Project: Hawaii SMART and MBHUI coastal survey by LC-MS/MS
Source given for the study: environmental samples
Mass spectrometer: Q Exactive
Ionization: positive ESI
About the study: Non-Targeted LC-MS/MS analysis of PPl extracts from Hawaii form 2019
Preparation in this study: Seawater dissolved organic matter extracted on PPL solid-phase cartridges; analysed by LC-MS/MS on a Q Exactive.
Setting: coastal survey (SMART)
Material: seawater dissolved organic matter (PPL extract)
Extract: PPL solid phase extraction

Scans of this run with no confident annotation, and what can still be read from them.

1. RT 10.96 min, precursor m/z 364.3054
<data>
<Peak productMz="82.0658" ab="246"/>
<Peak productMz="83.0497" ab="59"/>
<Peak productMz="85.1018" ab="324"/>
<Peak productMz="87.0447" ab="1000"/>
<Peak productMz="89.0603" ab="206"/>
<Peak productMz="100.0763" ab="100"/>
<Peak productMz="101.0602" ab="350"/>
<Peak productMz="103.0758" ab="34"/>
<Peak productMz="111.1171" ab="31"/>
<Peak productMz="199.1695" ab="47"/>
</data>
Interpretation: Fragments: 199.1695 C12H23O2+, 101.0602 C5H9O2+, 87.0447 C4H7O2+, 85.1018 C6H13+, 83.0497 C5H7O+. Best ion formula, uncertain: C19H42NO5+.

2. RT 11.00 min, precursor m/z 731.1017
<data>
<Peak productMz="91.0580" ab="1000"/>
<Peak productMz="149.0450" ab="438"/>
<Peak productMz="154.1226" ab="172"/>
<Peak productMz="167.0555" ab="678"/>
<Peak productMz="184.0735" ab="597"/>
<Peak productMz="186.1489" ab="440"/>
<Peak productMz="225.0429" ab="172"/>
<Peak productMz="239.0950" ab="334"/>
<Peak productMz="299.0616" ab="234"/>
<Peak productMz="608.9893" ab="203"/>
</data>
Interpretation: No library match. No formula scored well. By mass alone: 149.0450 C5H9O5+.

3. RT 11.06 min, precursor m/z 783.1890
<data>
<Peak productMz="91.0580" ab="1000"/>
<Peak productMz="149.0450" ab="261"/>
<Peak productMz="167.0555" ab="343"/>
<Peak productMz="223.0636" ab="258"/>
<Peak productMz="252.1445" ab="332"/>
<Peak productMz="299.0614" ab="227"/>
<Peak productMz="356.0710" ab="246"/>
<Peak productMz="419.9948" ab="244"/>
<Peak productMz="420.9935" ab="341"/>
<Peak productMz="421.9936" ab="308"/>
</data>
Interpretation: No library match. No formula scored well. By mass alone: 149.0450 C5H9O5+.

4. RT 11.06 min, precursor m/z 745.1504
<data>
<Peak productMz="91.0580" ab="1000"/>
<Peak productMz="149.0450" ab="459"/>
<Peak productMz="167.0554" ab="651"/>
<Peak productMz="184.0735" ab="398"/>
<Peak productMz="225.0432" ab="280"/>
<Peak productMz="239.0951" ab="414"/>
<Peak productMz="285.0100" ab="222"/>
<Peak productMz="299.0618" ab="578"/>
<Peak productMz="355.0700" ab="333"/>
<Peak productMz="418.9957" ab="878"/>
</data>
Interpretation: Likely siloxane background ion.

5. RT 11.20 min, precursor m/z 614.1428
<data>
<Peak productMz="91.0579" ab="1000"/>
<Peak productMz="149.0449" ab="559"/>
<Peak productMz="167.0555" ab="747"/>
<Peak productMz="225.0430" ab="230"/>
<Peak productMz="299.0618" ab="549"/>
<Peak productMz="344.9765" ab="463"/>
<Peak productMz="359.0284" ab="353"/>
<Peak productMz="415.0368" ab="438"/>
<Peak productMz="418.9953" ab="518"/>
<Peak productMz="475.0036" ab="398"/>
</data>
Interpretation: Likely siloxane background ion.

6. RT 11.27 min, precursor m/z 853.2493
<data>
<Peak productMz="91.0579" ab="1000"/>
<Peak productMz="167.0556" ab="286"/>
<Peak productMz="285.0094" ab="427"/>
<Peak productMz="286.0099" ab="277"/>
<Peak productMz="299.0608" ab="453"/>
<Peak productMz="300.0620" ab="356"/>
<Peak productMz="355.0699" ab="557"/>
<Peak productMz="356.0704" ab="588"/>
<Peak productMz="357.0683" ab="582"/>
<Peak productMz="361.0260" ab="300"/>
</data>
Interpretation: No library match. No formula scored well.

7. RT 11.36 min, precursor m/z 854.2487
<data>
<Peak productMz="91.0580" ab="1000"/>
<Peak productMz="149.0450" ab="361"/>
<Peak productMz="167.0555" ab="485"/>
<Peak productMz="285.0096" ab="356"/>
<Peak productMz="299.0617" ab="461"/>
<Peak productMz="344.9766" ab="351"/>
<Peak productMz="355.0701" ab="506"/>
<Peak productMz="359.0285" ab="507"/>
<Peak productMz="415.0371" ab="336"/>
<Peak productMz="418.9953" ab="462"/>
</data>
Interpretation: Likely siloxane background ion.

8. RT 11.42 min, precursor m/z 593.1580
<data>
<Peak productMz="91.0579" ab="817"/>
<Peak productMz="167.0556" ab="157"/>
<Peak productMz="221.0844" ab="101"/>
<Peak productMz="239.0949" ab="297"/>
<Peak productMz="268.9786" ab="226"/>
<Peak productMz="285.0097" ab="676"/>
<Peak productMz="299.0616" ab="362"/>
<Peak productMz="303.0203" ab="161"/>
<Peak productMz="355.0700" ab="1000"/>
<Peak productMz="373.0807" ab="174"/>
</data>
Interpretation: Likely siloxane background ion.

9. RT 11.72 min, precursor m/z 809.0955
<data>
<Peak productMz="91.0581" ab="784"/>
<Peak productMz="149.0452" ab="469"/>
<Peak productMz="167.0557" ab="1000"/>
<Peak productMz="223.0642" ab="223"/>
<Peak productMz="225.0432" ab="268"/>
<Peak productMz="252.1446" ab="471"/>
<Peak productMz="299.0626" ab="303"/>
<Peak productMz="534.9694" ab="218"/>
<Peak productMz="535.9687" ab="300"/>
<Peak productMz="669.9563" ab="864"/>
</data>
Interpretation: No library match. No formula scored well. By mass alone: 149.0452 C5H9O5+.

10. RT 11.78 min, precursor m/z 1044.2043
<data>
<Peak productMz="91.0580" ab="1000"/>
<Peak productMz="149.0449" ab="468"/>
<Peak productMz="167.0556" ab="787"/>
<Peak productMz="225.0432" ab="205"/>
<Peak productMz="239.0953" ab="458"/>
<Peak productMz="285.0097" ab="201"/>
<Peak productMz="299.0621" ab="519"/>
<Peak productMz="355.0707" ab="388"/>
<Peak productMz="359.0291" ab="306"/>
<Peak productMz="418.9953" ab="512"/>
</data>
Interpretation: Likely siloxane background ion.

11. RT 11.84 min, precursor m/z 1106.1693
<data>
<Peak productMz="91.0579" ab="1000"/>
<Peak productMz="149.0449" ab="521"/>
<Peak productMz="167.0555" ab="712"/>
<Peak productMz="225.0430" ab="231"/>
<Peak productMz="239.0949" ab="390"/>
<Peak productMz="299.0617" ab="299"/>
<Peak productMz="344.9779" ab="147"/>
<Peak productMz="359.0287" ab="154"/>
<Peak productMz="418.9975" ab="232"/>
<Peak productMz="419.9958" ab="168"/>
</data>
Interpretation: Likely siloxane background ion.

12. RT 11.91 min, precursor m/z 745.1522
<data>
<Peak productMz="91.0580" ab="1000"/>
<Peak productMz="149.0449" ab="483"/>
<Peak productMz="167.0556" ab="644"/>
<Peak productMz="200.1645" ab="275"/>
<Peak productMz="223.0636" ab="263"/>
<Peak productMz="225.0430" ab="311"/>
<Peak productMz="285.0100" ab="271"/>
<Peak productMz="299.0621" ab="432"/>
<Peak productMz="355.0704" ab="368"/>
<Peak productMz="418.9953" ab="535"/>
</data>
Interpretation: Likely siloxane background ion.

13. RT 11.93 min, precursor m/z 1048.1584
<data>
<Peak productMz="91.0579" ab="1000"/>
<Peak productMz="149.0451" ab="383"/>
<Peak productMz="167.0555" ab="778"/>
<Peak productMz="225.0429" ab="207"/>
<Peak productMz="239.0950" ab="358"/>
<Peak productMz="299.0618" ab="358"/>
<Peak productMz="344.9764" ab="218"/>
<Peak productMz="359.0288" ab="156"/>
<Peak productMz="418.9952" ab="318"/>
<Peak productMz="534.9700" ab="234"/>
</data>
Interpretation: Likely siloxane background ion.

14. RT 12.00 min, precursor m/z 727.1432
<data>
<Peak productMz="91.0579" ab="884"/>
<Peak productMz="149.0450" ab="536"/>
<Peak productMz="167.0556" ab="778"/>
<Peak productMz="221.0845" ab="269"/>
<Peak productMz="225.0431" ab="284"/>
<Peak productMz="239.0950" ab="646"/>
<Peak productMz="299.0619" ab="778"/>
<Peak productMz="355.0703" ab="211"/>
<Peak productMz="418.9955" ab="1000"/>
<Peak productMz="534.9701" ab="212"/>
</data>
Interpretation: Likely siloxane background ion.

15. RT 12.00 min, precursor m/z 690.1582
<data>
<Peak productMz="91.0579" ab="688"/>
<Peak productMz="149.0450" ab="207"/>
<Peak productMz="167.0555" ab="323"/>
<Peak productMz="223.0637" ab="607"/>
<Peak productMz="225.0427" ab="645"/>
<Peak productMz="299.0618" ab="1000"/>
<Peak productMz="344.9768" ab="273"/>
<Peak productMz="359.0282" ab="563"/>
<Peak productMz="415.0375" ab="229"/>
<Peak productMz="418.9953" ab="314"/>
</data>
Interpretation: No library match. No formula scored well. By mass alone: 149.0450 C5H9O5+.
